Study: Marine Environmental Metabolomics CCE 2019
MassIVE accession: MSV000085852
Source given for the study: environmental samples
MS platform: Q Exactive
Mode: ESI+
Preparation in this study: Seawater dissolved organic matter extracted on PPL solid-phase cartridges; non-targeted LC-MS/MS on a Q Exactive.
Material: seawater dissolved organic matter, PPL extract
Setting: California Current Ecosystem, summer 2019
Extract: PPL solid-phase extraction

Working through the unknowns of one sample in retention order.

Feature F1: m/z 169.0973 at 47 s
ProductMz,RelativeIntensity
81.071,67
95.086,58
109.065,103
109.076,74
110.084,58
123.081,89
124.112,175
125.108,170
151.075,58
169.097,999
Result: Best ion formula, uncertain: C8H13N2O2+.

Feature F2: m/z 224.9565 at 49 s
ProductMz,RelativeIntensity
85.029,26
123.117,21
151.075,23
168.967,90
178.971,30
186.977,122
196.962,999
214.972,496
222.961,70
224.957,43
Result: Reads as inorganic or metal-containing ion. Confidence 0.80.

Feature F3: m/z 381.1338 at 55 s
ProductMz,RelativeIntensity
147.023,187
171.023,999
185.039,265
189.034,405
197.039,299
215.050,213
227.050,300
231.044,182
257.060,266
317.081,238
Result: Unassigned.
